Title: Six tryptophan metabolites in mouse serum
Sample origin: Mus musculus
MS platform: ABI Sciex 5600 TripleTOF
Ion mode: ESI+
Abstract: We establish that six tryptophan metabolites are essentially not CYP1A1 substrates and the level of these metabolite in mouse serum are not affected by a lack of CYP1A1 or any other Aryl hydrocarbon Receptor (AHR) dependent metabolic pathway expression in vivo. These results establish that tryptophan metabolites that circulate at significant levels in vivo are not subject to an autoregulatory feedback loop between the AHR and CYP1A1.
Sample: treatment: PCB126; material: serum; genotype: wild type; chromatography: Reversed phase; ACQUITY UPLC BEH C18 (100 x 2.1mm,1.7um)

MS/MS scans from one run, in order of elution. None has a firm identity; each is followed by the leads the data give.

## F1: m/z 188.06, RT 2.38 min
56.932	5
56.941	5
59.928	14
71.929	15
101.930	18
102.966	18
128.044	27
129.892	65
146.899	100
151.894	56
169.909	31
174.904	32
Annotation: Reads as inorganic or metal-containing ion. This scan alone may not settle the call. (p = 0.78)

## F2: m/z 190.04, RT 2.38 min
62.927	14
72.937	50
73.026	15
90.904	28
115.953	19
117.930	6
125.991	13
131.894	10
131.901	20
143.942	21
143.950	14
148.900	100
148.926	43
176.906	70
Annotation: Reads as inorganic or metal-containing ion. This scan alone may not settle the call. (p = 0.78)

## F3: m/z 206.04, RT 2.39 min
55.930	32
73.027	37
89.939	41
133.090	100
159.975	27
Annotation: Reads as inorganic or metal-containing ion. This scan alone may not settle the call. (p = 0.78)

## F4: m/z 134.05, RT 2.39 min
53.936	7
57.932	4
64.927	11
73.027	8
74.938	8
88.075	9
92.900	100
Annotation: Reads as inorganic or metal-containing ion. (p = 0.80)

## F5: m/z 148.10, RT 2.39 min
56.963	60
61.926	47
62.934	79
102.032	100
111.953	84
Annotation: Reads as inorganic or metal-containing ion. This scan alone may not settle the call. (p = 0.78)

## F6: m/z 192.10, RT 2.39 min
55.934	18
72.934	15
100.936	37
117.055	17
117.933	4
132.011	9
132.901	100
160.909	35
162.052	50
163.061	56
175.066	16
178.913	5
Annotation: Reads as inorganic or metal-containing ion. This scan alone may not settle the call. (p = 0.78)

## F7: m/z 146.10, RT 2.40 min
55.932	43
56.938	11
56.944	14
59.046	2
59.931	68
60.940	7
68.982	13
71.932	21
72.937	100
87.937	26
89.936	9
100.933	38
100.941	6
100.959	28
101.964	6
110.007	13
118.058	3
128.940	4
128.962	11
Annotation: Reads as inorganic or metal-containing ion. (p = 0.80)

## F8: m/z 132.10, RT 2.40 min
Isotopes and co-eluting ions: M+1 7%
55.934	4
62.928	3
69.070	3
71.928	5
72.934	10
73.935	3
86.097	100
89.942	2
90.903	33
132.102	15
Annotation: No formula scored well. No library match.
